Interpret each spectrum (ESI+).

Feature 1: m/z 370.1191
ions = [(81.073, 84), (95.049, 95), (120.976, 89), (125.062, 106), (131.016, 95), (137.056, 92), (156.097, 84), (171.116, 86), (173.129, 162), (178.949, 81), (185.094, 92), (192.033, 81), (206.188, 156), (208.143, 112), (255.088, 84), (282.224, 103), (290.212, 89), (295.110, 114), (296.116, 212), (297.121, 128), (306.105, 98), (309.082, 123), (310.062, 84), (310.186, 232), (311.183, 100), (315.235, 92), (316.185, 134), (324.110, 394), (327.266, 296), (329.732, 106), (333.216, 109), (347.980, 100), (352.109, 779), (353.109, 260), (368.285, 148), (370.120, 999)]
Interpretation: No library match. No confident formula. Low-mass fragments fit 171.116 C13H15+, 95.049 C6H7O+. It comes off at 4.7 min.

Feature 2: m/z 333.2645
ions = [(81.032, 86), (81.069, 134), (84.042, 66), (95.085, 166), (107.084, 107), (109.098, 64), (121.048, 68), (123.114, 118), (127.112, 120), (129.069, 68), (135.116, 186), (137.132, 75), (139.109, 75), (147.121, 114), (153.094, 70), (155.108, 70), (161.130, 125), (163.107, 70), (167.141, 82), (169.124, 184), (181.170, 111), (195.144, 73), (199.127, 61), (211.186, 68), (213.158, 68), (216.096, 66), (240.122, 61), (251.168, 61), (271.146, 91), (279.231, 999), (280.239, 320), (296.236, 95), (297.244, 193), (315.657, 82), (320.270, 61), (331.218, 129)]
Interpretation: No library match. No confident formula. Neutral losses: 3 H2O to 279.231. Low-mass fragments fit 129.069 C10H9+, 95.085 C7H11+, 81.069 C6H9+. It comes off at 4.8 min.

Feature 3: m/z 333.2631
ions = [(85.063, 189), (92.060, 87), (95.085, 146, "C7H11+"), (97.064, 75, "C6H9O+"), (107.085, 144, "C8H11+"), (109.098, 146), (111.118, 92), (122.104, 82), (123.116, 295, "C9H15+"), (127.111, 207, "C8H15O+"), (131.083, 78), (133.098, 207), (134.098, 73), (135.117, 167), (137.133, 78), (153.130, 94), (155.180, 75), (157.085, 78, "C8H13O3+"), (167.139, 139), (169.122, 130), (177.162, 85, "C13H21+"), (183.077, 85), (183.141, 163), (184.145, 78), (185.114, 75), (187.131, 97, "C10H19O3+"), (195.184, 87), (201.147, 151, "C11H21O3+"), (203.126, 87, "C10H19O4+"), (243.207, 111), (261.222, 217), (277.144, 146), (277.225, 80), (279.231, 999, "C18H31O2+"), (280.233, 134), (297.226, 193)]
Interpretation: Likely formula C18H36O5 ([M+H]+, ion C18H37O5+). A better scan would help confirm this. Estimated probability 0.78. It comes off at 4.8 min.
Candidates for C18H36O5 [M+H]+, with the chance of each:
0.06 Isophloionolic acid, O=C(O)CCCCCCCC(O)C(O)CCCCCCCCO
0.04 9,10,12-trihydroxyoctadecanoic acid, CCCCCCC(O)CC(O)C(O)CCCCCCCC(=O)O
0.03 9,10,13-trihydroxystearic acid, CCCCCC(O)CCC(O)C(O)CCCCCCCC(=O)O
0.87 not listed

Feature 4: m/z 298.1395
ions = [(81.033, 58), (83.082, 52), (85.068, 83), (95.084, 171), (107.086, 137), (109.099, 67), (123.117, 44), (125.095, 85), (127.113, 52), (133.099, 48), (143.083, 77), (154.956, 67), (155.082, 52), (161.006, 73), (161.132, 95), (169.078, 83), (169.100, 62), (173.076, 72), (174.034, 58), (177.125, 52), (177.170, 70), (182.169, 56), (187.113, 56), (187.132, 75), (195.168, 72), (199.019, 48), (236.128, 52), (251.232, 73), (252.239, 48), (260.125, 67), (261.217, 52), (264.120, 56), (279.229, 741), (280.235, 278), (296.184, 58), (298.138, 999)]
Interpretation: Composition C16H21NNaO3+; not identified further. This ion alone may not settle the call. It comes off at 4.8 min.

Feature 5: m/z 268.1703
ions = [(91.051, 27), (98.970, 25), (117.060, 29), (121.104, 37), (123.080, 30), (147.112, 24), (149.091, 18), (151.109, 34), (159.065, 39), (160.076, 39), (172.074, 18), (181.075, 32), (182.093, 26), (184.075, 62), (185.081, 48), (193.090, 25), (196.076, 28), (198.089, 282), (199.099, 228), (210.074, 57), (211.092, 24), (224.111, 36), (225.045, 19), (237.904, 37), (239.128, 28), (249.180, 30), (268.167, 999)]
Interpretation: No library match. No confident formula. Low-mass fragments fit 123.080 C8H11O+. It comes off at 4.8 min.

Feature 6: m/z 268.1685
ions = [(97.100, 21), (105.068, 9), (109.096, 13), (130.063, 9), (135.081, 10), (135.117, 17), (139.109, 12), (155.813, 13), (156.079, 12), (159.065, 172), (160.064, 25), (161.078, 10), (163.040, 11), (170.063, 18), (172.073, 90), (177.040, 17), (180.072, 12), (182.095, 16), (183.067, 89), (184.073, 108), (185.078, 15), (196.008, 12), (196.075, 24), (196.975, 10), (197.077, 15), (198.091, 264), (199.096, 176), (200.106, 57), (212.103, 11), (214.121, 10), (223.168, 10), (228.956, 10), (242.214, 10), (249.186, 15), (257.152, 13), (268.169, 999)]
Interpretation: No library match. No confident formula. Neutral losses: C5H8 to 200.106. Low-mass fragments fit 97.100 C7H13+. It comes off at 4.9 min.

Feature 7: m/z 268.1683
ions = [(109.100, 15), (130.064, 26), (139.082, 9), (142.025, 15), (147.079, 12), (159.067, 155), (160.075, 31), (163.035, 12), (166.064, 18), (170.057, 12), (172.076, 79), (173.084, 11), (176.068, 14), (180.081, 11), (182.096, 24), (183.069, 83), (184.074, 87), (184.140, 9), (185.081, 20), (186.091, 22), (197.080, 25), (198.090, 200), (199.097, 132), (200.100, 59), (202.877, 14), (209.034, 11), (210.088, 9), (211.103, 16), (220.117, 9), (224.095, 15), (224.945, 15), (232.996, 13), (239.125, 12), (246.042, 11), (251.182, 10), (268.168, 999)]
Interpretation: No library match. No confident formula. Low-mass fragments fit 130.064 C9H8N+, 109.100 C8H13+. It comes off at 4.8 min.

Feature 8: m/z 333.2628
ions = [(81.036, 76), (81.070, 141, "C6H9+"), (85.101, 71, "C6H13+"), (86.068, 91), (87.079, 65), (93.069, 117, "C7H9+"), (95.084, 285), (107.086, 93), (109.104, 76), (113.097, 110), (121.099, 119, "C9H13+"), (127.111, 125, "C8H15O+"), (137.129, 87), (145.123, 74), (153.128, 93), (159.065, 136, "C7H11O4+"), (163.111, 110, "C11H15O+"), (169.121, 240, "C10H17O2+"), (173.131, 87, "C13H17+"), (181.120, 132, "C11H17O2+"), (187.135, 145), (199.152, 71), (201.149, 87), (202.172, 69), (203.135, 76), (243.186, 74), (243.215, 69), (248.146, 69), (261.226, 197), (279.229, 999, "C18H31O2+"), (280.235, 236), (297.242, 342), (298.246, 110), (303.679, 76), (317.216, 69), (331.225, 93)]
Interpretation: Composition C18H37O5+; not identified further. A better scan would help confirm this. Estimated probability 0.94. It comes off at 4.8 min.

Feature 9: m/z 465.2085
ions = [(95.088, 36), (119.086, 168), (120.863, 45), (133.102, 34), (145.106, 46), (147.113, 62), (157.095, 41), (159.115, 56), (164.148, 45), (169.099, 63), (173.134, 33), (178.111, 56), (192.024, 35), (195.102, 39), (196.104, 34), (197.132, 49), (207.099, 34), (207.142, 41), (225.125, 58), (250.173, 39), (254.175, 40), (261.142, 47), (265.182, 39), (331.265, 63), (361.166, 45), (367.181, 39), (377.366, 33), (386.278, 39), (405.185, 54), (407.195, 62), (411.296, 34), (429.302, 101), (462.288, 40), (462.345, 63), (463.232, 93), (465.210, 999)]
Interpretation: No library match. No confident formula. Neutral losses: C2H4O2 to 405.185. Low-mass fragments fit 169.099 C13H13+, 159.115 C12H15+. It comes off at 4.8 min.

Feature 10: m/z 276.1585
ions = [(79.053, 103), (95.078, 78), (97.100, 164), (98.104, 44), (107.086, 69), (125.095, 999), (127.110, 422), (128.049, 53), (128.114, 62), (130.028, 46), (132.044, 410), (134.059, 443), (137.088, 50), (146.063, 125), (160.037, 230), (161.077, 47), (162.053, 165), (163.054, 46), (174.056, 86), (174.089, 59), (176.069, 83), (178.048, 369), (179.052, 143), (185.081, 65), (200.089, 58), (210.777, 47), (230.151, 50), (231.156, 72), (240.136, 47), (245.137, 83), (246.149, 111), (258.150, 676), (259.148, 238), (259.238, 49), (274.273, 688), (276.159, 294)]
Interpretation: Composition C16H22NO3+; not identified further. A better scan would help confirm this. It comes off at 4.8 min.

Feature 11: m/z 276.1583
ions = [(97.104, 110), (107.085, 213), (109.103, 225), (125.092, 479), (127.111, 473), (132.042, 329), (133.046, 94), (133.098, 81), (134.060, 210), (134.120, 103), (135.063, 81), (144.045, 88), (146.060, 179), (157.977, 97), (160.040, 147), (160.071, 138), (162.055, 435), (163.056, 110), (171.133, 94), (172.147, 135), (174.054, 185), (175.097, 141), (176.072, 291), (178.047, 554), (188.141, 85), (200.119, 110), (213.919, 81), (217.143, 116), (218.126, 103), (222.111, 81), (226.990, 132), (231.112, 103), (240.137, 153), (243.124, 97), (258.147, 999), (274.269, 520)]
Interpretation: Composition C16H22NO3+; not identified further. It comes off at 4.8 min.

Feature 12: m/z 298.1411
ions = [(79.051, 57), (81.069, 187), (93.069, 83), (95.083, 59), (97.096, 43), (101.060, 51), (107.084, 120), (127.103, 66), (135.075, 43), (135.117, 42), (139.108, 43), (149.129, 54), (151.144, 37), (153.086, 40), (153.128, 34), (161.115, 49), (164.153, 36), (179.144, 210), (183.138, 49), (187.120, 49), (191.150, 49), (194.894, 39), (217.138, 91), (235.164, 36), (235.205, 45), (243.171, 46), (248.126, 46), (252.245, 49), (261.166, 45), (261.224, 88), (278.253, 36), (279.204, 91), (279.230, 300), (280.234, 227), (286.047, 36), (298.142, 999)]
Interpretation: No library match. No confident formula. Low-mass fragments fit 107.084 C8H11+, 93.069 C7H9+, 81.069 C6H9+. It comes off at 4.9 min.

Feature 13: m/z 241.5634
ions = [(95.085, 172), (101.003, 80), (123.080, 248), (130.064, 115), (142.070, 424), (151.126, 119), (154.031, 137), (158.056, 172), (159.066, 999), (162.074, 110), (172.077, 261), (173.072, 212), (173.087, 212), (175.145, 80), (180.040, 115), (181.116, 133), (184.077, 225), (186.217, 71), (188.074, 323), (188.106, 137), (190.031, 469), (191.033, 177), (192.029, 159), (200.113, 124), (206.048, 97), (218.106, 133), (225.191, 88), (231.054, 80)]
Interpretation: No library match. No confident formula. It comes off at 4.8 min.

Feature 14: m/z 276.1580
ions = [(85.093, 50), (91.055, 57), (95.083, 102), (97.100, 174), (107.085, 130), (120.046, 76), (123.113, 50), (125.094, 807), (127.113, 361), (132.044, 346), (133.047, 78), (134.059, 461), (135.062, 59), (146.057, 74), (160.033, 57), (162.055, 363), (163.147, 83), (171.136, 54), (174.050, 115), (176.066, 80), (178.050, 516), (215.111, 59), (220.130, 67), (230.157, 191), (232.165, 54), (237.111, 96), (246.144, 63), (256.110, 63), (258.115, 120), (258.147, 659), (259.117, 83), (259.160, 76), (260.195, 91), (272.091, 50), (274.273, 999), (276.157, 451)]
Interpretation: Likely formula C16H21NO3 ([M+H]+, ion C16H22NO3+). It comes off at 4.9 min.

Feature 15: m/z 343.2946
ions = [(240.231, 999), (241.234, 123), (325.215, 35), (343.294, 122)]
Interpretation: Composition C19H39N2O3+; not identified further. A better scan would help confirm this. It comes off at 4.7 min.

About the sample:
Organism: Homo sapiens
Instrument: maXis impact HD
Preparation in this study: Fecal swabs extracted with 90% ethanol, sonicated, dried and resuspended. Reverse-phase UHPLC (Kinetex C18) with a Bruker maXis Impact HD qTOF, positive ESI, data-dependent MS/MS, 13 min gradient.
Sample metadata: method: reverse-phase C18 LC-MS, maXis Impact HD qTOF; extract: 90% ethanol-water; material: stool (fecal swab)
Project: American Gut Phase 1 - Metabolomics
Repository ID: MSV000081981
